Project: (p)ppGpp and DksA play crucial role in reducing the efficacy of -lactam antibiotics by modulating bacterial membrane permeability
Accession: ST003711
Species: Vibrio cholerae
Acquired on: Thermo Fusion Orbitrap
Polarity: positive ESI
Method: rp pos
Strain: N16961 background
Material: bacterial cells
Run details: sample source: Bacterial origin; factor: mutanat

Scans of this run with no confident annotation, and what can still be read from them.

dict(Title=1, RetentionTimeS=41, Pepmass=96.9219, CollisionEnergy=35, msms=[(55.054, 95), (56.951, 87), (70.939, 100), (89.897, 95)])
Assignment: Likely inorganic or metal-containing ion.

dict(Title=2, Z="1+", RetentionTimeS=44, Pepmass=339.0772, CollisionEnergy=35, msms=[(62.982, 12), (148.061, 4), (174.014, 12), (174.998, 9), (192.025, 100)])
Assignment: Not annotated.

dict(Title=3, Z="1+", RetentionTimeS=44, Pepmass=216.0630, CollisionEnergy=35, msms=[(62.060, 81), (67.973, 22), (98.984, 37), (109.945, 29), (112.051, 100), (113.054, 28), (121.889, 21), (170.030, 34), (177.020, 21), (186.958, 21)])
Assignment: Best ion formula, uncertain: C5H15NO6P+.

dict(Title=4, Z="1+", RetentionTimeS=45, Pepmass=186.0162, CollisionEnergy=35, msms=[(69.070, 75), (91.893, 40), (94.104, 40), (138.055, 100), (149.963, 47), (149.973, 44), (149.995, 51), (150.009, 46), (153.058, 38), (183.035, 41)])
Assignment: The ion is C5H9KNO4+. Another ion of the same compound would help confirm this. Some main peaks are unassigned, so the spectrum may be mixed.

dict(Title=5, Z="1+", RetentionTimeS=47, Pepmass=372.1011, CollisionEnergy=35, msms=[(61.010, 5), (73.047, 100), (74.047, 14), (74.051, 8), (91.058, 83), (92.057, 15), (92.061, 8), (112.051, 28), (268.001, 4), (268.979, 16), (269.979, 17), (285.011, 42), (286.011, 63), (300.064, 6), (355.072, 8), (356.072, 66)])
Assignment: Likely metal adduct ion. A better scan would help confirm this.

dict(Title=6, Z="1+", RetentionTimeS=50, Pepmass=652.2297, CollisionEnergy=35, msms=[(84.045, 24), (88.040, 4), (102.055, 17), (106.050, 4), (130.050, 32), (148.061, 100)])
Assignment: Fragments with one fitting formula: 148.061 C5H10NO4+, 130.050 C5H8NO3+, 102.055 C4H8NO2+, 84.045 C4H6NO+.

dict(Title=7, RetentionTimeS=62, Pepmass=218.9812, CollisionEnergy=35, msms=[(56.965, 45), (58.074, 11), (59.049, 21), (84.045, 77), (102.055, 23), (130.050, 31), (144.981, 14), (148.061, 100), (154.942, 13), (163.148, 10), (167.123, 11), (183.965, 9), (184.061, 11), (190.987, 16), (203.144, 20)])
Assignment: Unknown. The spectrum may be mixed.

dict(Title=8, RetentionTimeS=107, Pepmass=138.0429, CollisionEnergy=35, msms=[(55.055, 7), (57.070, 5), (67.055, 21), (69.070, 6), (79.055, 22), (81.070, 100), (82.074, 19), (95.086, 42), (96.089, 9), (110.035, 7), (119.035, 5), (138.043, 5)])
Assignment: Fragments with one fitting formula: 110.035 C4H4N3O+. The spectrum may be mixed.

dict(Title=9, Z="1+", RetentionTimeS=123, Pepmass=255.2319, CollisionEnergy=35, msms=[(52.906, 24), (55.054, 68, "C4H7+"), (57.070, 54, "C4H9+"), (67.055, 40, "C5H7+"), (69.070, 100, "C5H9+"), (71.086, 28, "C5H11+"), (72.030, 22), (78.103, 22), (80.055, 29), (81.070, 71, "C6H9+"), (82.065, 35), (83.086, 64, "C6H11+"), (84.045, 82), (93.070, 33, "C7H9+"), (95.086, 51, "C7H11+"), (97.102, 23, "C7H13+"), (97.943, 26), (109.102, 33, "C8H13+"), (114.877, 26), (117.885, 24), (142.021, 22), (155.191, 24), (210.033, 25), (219.211, 32, "C16H27+")])
Assignment: Tentatively the lipid FA 16:1 (C16H30O2, [M+H]+). The spectrum may be mixed.

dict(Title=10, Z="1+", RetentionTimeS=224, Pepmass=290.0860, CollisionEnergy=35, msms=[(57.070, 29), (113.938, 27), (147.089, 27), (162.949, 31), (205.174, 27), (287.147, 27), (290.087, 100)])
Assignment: The ion is C10H13N5NaO4+. Another ion of the same compound would help confirm this.

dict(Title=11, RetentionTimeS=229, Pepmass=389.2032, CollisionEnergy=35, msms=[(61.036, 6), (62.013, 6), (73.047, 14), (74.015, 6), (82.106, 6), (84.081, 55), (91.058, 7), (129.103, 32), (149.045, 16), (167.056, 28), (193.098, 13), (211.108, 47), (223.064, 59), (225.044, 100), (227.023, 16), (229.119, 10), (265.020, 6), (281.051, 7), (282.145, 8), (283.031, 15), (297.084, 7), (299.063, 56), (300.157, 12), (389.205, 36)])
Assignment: Likely siloxane background ion.

dict(Title=12, RetentionTimeS=249, Pepmass=527.1611, CollisionEnergy=35, msms=[(83.952, 15), (91.981, 22), (97.029, 100, "C5H5O2+"), (99.922, 17), (152.011, 16), (159.028, 55, "C5H4N4NaO+"), (191.104, 22), (250.006, 15), (275.076, 43), (317.327, 17), (392.936, 16), (399.061, 17)])
Assignment: Tentatively Deoxyinosine, O=c1[nH]cnc2c1ncn2C1CC(O)C(CO)O1 or a related isomer (C10H12N4O4, [2M+Na]+). Another ion of the same compound would help confirm this.

dict(Title=13, Z="1+", RetentionTimeS=250, Pepmass=363.1875, CollisionEnergy=35, msms=[(74.060, 100, "C3H8NO+"), (90.082, 55), (114.978, 59), (187.108, 71, "C8H15N2O3+"), (188.083, 55, "C10H10N3O+")])
Assignment: Best ion formula, uncertain: C14H27N4O7+. A better scan would help confirm this.

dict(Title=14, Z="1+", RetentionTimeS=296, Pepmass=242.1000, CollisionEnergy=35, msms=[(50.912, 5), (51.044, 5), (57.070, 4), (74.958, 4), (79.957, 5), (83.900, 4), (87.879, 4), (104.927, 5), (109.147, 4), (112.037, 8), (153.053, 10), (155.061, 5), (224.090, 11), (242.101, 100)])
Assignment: Likely pantothenic acid, CC(C)(CO)C(O)C(=O)NCCC(=O)O or a close isomer (C9H17NO5, [M+Na]+).

dict(Title=15, Z="1+", RetentionTimeS=368, Pepmass=124.0394, CollisionEnergy=35, msms=[(80.050, 33, "C5H6N+"), (96.045, 35, "C5H6NO+"), (99.980, 8), (114.922, 9), (116.958, 10), (118.923, 8), (124.040, 100, "C6H6NO2+ precursor")])
Assignment: [M+H]+ of C6H5NO2; best candidate, uncertain: nicotinic acid, O=C(O)c1cccnc1.
Ranked candidates for C6H5NO2 [M+H]+: 0.56 nicotinic acid, O=C(O)c1cccnc1; 0.19 Isonicotinic acid, O=C(O)c1ccncc1; 0.25 something else

dict(Title=16, Z="1+", RetentionTimeS=407, Pepmass=124.0394, CollisionEnergy=35, msms=[(78.034, 9, "C5H4N+"), (80.050, 28, "C5H6N+"), (96.045, 29, "C5H6NO+"), (108.952, 7), (115.148, 7), (124.040, 100, "C6H6NO2+ precursor")])
Assignment: [M+H]+ of C6H5NO2; best candidate, uncertain: nicotinic acid, O=C(O)c1cccnc1.
Ranked candidates for C6H5NO2 [M+H]+: 0.55 nicotinic acid, O=C(O)c1cccnc1; 0.15 Isonicotinic acid, O=C(O)c1ccncc1; 0.30 something else

dict(Title=17, Z="1+", RetentionTimeS=442, Pepmass=374.2286, CollisionEnergy=35, msms=[(69.896, 12), (70.065, 14, "C4H8N+"), (73.047, 18), (84.045, 19, "C4H6NO+"), (84.081, 17, "C5H10N+"), (86.097, 100, "C5H12N+"), (88.076, 17, "C4H10NO+"), (91.058, 15), (120.081, 83, "C8H10N+"), (121.085, 15), (132.102, 38, "C6H14NO2+"), (166.087, 31, "C9H12NO2+"), (197.129, 20, "C10H17N2O2+"), (215.140, 45, "C10H19N2O3+"), (221.914, 12), (225.124, 13, "C11H17N2O3+"), (288.009, 17), (312.731, 13), (358.068, 16)])
Assignment: Tentatively Leu-Glu-Ile, CCC(C)C(NC(=O)C(CCC(=O)O)NC(=O)C(N)CC(C)C)C(=O)O or a related isomer (C17H31N3O6, [M+H]+).

dict(Title=18, Z="1+", RetentionTimeS=450, Pepmass=217.1071, CollisionEnergy=35, msms=[(55.055, 31, "C4H7+"), (57.070, 27, "C4H9+"), (59.024, 4), (59.050, 51, "C3H7O+"), (69.070, 100, "C5H9+"), (71.086, 24, "C5H11+"), (73.065, 8, "C4H9O+"), (83.050, 22, "C5H7O+"), (85.102, 8, "C6H13+"), (89.060, 15, "C4H9O2+"), (101.060, 7, "C5H9O2+"), (111.045, 34, "C6H7O2+"), (111.114, 5), (111.117, 43, "C8H15+"), (129.055, 6, "C6H9O3+"), (146.016, 5), (155.071, 36, "C8H11O3+"), (173.081, 24, "C8H13O4+"), (199.097, 4, "C10H15O4+"), (217.107, 24, "C10H17O5+ precursor")])
Assignment: Likely formula C10H16O5 ([M+H]+, ion C10H17O5+). A better scan would help confirm this.
Ranked candidates: 0.26 Lactone G (AA-DEG), O=C1CCCCC(=O)OCCOCCO1 as [M+H]+; 0.08 bis(2-hydroxyethyl) hexanedioate, O=C(CCCCC(=O)OCCO)OCCO as [M+H-H2O]+; 0.03 6-[2-(2-hydroxyethoxy)ethoxy]-6-oxohexanoic acid, O=C(O)CCCCC(=O)OCCOCCO as [M+H-H2O]+; 0.63 something else

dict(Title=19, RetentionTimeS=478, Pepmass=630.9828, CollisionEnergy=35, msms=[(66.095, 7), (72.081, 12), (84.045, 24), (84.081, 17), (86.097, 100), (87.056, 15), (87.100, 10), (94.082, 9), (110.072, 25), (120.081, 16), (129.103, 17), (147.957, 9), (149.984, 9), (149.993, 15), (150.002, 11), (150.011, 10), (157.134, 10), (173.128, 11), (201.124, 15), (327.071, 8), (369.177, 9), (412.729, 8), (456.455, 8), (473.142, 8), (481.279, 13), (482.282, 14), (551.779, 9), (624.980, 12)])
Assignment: Fragments with one fitting formula: 129.103 C6H13N2O+, 120.081 C8H10N+, 110.072 C5H8N3+, 87.056 C3H7N2O+, 86.097 C5H12N+, 84.081 C5H10N+, 84.045 C4H6NO+, 72.081 C4H10N+. The spectrum may be mixed.
